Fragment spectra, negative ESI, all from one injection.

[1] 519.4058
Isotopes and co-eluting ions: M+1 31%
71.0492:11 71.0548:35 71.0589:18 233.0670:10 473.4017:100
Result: Ion formula C32H55O5-; adduct and structure open. tR 918 s. CE 21.5.

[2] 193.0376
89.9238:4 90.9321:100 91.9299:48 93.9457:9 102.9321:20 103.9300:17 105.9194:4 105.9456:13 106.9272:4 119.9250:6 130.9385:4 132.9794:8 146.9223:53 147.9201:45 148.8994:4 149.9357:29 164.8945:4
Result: Likely inorganic or metal-containing ion. The spectrum may be mixed. tR 926 s. CE 21.5.

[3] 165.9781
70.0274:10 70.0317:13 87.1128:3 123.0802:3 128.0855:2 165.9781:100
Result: Likely inorganic or metal-containing ion. This scan alone may not settle the call. tR 944 s. CE 21.5.

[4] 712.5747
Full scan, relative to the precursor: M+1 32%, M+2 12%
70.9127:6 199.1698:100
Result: A weak lead: HexCer 35:1;O2, C41H79NO8, [M-H]-. This scan alone may not settle the call. tR 998 s. CE 21.5.
Peak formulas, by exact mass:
- 199.1698 C12H23O2-

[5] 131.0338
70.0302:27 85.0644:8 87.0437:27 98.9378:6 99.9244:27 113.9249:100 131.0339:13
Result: No annotation. The spectrum may be mixed. tR 1050 s. CE 21.5.

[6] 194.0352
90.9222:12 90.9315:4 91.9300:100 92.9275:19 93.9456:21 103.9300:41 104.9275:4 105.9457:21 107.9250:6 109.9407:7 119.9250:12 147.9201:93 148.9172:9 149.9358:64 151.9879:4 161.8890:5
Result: Likely inorganic or metal-containing ion. The spectrum may be mixed. tR 1089 s. CE 21.5.

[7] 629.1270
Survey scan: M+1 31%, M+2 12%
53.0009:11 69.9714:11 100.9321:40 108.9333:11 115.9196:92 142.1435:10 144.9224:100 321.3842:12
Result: Likely inorganic or metal-containing ion. This scan alone may not settle the call. tR 1231 s. CE 21.5.

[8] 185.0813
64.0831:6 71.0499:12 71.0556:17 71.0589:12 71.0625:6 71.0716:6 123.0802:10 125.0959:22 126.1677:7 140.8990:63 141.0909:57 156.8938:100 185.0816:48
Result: Neutral losses: CO2 to 141.0909. The spectrum may be mixed. tR 1258 s. CE 21.5.

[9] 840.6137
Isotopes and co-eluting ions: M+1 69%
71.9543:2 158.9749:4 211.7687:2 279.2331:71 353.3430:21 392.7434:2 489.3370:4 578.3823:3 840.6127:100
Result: [M-H]- of C47H88NO9P; a weak lead is CCCCCC=CCC=CCCCCCCCC(=O)OCC(COP(=O)(O)OCCNC(=O)CCCCC)OC(=O)CCCCCCCCCCCCCCCCC or something close to it. Likely class: Glycerophospholipids. tR 1261 s. CE 21.5.
Peak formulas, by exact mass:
- 279.2331 C18H31O2-
- 353.3430 C23H45O2-
- 840.6127 C47H87NO9P- (precursor)

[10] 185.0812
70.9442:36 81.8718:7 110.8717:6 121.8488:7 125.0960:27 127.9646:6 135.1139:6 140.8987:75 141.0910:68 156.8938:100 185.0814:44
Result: Neutral losses: CO2 to 141.0910. The spectrum may be mixed. tR 1298 s. CE 21.5.

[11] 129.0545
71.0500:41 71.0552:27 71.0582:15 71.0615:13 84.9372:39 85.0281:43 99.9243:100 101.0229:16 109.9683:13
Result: Not annotated. The spectrum may be mixed. tR 1317 s. CE 21.5.

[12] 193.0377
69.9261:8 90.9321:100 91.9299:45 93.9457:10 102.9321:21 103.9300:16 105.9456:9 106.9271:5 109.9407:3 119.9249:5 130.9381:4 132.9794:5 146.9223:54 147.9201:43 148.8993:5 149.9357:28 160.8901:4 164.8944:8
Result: Likely inorganic or metal-containing ion. The spectrum may be mixed. tR 1319 s. CE 21.5.

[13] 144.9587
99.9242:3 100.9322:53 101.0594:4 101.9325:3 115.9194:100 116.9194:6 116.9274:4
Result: Likely inorganic or metal-containing ion. The spectrum may be mixed. tR 1363 s. CE 21.5.

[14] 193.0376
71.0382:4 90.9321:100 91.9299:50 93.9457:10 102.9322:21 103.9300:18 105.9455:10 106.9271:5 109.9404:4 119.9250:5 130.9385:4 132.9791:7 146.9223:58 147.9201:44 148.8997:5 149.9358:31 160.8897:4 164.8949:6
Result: Likely inorganic or metal-containing ion. The spectrum may be mixed. tR 1390 s. CE 21.5.

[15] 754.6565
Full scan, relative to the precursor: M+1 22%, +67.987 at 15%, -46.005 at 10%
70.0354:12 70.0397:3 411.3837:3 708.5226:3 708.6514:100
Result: Ion formula C45H88NO7-; adduct and structure open. This scan alone may not settle the call. tR 1447 s. CE 21.5.
Peak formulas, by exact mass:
- 708.6514 C44H86NO5- (loss of CH2O2)

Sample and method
Species: Solanum lycopersicum
Instrument: Thermo Q Exactive Plus Orbitrap
Preparation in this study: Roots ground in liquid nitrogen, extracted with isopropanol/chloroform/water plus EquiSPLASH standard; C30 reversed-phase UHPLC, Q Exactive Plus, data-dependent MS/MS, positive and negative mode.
Treatment: control (no waterlogging)
Material: roots
Strain: Moneymaker
Method: C30 reversed phase, negative mode
Extract: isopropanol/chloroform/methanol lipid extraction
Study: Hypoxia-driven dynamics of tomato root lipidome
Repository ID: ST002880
